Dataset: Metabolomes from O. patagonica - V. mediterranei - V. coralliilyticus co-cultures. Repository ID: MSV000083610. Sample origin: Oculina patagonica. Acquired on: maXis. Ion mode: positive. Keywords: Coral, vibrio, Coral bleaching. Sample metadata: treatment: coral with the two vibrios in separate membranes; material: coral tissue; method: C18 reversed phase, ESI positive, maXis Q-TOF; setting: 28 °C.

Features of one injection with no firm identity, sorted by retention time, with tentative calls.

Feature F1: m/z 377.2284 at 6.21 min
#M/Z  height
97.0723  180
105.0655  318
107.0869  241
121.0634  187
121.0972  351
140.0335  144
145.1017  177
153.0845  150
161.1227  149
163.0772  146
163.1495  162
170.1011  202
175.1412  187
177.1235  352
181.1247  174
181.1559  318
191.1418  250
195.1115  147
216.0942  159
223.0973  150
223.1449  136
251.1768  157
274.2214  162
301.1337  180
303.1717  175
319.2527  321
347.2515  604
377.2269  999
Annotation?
Fragments with one fitting formula: 163.1495 C12H19+, 145.1017 C11H13+, 107.0869 C8H11+, 105.0655 C3H9N2O2+. No confident formula. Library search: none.

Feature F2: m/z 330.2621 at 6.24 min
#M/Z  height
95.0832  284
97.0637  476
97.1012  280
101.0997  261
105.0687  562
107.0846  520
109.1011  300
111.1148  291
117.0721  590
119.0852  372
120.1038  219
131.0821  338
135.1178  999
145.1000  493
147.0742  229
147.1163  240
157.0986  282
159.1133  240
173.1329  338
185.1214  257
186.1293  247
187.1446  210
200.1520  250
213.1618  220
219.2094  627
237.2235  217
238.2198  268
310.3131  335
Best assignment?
Ion formula probably C18H36NO4+.

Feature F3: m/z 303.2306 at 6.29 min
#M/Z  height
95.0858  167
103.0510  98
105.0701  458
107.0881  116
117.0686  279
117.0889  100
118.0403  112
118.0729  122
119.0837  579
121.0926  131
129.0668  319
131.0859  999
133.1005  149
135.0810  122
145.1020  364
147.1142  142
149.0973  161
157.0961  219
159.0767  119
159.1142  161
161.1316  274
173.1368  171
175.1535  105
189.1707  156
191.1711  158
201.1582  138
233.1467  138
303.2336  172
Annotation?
The ion is C20H31O2+.

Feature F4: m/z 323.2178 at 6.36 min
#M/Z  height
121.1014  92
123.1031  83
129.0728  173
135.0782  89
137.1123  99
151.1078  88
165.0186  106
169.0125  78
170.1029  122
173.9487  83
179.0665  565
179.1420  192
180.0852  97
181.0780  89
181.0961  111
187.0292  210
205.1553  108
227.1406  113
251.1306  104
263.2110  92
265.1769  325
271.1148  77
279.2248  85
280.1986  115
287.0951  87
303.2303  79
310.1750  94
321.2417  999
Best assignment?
Fragments with one fitting formula: 121.1014 C9H13+. No confident formula. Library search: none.

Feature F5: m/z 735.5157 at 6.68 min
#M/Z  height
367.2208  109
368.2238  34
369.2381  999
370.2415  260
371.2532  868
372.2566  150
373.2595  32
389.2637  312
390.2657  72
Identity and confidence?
Tentative formulas, best first: C39H76O10P+ (score 0.31, explains 98%). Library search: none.

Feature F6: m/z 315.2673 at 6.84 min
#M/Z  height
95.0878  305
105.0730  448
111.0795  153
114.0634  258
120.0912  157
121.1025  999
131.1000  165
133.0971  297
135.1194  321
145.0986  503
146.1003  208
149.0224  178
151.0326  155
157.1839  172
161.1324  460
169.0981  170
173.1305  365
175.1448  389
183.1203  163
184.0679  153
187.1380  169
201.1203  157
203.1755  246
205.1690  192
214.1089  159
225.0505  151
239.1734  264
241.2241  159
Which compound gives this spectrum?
Ion formula probably C22H35O+. Much of the strong signal is not assigned to this ion.

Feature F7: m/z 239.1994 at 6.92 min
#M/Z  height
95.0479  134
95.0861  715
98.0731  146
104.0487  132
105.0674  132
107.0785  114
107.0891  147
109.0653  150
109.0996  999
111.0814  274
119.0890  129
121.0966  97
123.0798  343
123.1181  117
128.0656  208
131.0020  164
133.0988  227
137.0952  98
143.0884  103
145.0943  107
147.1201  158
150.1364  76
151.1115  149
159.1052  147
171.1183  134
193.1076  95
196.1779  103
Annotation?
The ion is C15H27O2+. Much of the strong signal is not assigned to this ion.

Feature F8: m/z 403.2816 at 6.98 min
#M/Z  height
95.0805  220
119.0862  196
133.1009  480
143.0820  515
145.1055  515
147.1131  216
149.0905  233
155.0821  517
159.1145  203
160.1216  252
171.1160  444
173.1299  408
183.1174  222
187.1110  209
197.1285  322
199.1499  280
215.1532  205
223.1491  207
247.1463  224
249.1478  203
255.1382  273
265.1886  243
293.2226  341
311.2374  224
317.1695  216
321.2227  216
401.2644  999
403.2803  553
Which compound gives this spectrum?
Fragments with one fitting formula: 119.0862 C9H11+. No confident formula. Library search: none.

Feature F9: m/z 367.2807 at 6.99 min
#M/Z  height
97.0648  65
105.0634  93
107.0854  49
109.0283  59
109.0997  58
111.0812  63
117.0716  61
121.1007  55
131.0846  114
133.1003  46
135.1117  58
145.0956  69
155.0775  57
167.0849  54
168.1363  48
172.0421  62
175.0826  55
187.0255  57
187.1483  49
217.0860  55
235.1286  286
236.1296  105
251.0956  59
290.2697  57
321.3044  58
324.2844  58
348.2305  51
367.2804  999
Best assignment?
Fragments with one fitting formula: 135.1117 C5H15N2O2+, 107.0854 C8H11+. No confident formula. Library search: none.

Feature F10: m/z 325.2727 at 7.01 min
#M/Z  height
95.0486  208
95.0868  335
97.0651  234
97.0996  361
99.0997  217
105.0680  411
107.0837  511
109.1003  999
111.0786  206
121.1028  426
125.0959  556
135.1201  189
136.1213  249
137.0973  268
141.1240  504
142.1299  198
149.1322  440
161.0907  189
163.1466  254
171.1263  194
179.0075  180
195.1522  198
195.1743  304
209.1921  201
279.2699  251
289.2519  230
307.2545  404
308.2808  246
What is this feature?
The ion is C20H37O3+. Much of the strong signal is not assigned to this ion.

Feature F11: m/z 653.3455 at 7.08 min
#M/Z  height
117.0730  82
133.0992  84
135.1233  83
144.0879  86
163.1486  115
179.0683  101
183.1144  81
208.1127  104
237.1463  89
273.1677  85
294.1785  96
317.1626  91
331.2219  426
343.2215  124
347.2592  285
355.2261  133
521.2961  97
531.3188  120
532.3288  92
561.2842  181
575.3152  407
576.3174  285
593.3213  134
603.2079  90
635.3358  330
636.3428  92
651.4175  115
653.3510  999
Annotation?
Losses from the precursor: H2O to 635.3358. Fragments with one fitting formula: 163.1486 C12H19+. No confident formula. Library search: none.

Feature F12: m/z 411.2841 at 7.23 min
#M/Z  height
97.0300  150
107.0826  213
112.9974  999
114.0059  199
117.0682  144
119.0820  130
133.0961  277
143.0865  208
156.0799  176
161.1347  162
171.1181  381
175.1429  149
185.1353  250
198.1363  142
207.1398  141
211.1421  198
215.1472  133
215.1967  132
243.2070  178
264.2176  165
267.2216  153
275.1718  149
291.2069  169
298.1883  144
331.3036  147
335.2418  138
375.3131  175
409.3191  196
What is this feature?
Fragments with one fitting formula: 171.1181 C13H15+, 143.0865 C11H11+, 133.0961 C5H13N2O2+. Tentative formulas, best first: C22H39N2O5+ (score 0.20, explains 68%). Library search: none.

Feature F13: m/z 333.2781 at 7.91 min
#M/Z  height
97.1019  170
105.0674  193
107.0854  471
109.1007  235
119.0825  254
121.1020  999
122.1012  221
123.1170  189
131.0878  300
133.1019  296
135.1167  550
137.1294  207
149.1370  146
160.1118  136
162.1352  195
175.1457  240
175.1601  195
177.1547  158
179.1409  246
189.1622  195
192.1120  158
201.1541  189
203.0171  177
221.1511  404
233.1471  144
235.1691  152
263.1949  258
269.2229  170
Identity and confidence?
The ion is C22H37O2+. Much of the strong signal is not assigned to this ion.

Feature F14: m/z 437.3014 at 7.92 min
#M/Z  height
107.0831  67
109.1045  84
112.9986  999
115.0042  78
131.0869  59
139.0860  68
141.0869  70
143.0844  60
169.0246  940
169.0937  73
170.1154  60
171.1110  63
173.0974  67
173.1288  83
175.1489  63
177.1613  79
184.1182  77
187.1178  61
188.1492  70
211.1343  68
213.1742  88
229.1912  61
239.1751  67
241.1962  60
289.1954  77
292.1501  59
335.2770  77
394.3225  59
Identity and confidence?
Fragments with one fitting formula: 131.0869 C10H11+. No confident formula. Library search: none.

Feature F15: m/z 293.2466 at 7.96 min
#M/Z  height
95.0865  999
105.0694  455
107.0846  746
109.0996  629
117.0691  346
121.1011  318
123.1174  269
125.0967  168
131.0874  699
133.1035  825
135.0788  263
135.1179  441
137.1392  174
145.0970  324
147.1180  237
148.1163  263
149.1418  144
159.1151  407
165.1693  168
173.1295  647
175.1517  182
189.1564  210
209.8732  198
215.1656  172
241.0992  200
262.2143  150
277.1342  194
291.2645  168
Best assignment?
The ion is C19H33O2+. Much of the strong signal is not assigned to this ion.
